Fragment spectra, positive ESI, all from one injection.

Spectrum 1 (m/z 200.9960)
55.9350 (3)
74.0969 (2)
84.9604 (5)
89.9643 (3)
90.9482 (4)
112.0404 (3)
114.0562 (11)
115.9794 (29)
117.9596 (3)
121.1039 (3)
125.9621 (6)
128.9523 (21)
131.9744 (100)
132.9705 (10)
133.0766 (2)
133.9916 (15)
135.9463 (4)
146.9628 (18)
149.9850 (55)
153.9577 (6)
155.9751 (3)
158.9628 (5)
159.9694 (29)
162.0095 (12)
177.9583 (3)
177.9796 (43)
Reads as inorganic or metal-containing ion. Estimated probability 0.80. tR 297 s.

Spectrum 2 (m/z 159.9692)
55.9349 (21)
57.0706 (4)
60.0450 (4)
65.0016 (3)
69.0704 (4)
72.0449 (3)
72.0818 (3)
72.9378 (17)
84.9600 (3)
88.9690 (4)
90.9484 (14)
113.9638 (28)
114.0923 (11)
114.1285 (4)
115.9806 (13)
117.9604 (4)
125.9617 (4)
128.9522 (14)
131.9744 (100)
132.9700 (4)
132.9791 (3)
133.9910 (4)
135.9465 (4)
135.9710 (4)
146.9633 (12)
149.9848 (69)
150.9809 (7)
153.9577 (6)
Reads as inorganic or metal-containing ion. Estimated probability 0.80. tR 295 s.

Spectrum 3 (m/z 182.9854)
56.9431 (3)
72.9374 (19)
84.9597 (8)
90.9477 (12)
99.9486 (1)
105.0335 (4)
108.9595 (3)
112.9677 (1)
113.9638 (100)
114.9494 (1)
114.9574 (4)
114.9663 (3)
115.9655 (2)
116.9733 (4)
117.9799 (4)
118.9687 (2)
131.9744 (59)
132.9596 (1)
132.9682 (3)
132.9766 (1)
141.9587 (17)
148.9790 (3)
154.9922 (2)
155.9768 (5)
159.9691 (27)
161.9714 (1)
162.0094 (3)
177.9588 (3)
Reads as inorganic or metal-containing ion. Estimated probability 0.80. tR 301 s.

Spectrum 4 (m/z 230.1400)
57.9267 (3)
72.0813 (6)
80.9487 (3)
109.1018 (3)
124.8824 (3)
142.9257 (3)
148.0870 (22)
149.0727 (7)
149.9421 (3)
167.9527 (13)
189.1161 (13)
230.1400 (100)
The ion is C12H16N5+. Another ion of the same compound would help confirm this. tR 307 s.

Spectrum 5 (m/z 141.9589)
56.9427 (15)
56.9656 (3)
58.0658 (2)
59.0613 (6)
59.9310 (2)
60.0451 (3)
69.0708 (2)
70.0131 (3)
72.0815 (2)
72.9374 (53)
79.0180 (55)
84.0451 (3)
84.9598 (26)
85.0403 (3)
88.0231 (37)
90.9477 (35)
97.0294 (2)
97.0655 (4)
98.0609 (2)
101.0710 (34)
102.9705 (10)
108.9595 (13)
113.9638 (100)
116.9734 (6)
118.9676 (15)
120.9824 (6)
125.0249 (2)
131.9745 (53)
Reads as inorganic or metal-containing ion. Estimated probability 0.80. tR 292 s.

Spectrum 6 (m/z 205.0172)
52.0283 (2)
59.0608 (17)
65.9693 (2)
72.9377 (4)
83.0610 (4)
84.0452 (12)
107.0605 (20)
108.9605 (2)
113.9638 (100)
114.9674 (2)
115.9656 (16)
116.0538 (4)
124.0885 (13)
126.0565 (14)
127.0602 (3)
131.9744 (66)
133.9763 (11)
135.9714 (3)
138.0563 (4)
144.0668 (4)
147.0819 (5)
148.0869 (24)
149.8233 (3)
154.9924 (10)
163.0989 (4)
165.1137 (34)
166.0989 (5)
Reads as inorganic or metal-containing ion. This scan alone may not settle the call. Estimated probability 0.75. tR 302 s.

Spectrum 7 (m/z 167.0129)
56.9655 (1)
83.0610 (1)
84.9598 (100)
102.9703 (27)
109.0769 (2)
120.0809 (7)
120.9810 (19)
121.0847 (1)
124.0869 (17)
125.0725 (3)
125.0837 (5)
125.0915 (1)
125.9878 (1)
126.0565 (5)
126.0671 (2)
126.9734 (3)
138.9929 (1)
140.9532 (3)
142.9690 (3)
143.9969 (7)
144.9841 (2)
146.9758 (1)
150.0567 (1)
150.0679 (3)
Reads as inorganic or metal-containing ion. Estimated probability 0.80. tR 289 s.

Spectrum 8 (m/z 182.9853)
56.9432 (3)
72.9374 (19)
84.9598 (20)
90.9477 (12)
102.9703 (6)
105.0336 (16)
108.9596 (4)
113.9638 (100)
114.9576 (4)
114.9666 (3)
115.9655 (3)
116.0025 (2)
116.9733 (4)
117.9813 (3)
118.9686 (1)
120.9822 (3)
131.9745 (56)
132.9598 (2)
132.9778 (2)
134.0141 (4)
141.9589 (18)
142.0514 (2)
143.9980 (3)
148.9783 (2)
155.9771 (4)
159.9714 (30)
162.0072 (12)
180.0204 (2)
Reads as inorganic or metal-containing ion. Estimated probability 0.80. tR 291 s.

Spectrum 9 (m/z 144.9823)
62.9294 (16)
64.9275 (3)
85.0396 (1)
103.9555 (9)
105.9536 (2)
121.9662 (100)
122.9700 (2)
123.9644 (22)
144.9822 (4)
Reads as inorganic or metal-containing ion. Estimated probability 0.80. tR 305 s.

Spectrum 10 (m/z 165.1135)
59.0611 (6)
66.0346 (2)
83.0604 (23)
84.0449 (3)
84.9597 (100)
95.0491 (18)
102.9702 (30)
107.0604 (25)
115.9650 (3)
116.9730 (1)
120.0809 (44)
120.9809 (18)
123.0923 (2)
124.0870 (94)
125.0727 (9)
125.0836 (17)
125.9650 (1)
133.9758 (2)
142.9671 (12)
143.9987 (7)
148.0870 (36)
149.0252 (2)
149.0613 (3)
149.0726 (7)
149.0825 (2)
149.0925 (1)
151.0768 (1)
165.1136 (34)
The ion is C8H13N4+. Another ion of the same compound would help confirm this. tR 298 s.

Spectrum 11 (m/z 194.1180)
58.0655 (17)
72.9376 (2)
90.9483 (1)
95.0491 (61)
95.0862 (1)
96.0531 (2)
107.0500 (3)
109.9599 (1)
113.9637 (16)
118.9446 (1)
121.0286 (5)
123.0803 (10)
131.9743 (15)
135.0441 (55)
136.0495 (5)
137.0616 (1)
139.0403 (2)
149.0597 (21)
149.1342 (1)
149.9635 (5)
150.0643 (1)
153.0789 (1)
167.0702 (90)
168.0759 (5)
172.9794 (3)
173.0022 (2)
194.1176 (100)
Likely formula C11H15NO2 ([M+H]+, ion C11H16NO2+). Estimated probability 0.75. tR 299 s.
Annotated peaks: m/z 58.0655 C3H8N+; m/z 95.0491 C6H7O+ (loss of C5H9NO); m/z 121.0286 C7H5O2+ (loss of C4H11N); m/z 123.0803 C8H11O+ (loss of C3H5NO); m/z 135.0441 C8H7O2+ (loss of C3H9N); m/z 149.0597 C9H9O2+ (loss of C2H7N); m/z 194.1176 C11H16NO2+ (precursor)

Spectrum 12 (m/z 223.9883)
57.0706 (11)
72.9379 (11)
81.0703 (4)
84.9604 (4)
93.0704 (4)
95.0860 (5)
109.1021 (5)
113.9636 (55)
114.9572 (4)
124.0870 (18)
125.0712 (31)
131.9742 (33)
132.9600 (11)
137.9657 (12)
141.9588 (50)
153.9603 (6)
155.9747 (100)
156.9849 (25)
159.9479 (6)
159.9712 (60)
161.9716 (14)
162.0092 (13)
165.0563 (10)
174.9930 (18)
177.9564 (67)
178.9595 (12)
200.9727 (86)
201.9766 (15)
Reads as inorganic or metal-containing ion. Estimated probability 0.80. tR 301 s.

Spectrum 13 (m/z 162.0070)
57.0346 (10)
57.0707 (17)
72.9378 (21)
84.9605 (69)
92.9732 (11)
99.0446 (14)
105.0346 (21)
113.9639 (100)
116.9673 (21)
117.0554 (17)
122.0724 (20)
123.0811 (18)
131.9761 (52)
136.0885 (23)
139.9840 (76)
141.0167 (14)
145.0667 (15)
Low-mass fragments fit 57.0346 C3H5O+. tR 294 s.

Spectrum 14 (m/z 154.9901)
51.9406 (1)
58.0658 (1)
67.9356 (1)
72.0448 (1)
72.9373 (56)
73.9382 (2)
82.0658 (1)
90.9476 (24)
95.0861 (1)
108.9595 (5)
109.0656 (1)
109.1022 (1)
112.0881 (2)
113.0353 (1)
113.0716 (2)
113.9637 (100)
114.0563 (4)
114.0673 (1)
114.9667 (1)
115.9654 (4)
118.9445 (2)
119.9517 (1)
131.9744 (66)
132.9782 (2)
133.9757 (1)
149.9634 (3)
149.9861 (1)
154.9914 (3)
Reads as inorganic or metal-containing ion. Estimated probability 0.80. tR 298 s.

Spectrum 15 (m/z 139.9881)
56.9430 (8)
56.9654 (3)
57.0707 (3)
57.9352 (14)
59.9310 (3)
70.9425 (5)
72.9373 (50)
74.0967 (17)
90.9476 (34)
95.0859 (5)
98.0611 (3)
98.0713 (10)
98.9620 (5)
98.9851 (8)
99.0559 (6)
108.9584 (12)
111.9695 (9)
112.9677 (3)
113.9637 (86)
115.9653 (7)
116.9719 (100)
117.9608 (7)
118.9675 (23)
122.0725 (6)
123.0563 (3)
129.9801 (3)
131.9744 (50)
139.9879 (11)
Reads as inorganic or metal-containing ion. Estimated probability 0.80. tR 305 s.

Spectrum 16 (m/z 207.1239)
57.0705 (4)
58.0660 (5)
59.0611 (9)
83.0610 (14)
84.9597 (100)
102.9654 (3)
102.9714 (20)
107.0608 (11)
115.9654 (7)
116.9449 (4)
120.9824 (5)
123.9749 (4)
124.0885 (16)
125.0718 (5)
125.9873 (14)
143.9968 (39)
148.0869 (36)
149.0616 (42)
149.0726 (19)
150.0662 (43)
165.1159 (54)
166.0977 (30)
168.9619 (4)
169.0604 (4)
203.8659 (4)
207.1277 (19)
The ion is C10H15N4O+. This scan alone may not settle the call. Some main peaks are unassigned, so the spectrum may be mixed. tR 290 s.

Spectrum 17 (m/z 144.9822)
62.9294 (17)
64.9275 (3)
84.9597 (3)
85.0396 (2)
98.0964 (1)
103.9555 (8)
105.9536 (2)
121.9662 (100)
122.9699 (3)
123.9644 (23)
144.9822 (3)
Reads as inorganic or metal-containing ion. Estimated probability 0.80. tR 295 s.

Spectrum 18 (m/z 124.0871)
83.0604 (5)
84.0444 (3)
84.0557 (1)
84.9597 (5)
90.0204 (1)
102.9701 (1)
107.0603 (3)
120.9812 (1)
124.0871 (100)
The ion is C6H10N3+. This scan alone may not settle the call. tR 308 s.

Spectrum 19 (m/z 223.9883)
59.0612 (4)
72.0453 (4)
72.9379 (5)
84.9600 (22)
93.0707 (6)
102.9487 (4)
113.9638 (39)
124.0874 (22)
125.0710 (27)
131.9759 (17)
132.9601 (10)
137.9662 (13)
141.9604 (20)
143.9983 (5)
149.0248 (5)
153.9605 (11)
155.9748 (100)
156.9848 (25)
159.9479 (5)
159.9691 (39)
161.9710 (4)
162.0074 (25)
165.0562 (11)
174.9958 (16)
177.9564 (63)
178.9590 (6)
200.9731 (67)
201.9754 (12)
Reads as inorganic or metal-containing ion. Estimated probability 0.80. tR 291 s.

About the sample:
Instrument: Q-Exactive
Study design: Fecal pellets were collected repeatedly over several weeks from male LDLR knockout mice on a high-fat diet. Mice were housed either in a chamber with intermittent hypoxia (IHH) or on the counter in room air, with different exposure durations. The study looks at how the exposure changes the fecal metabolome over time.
Run type: blank
Data set: Mouse Fecal Metabolites
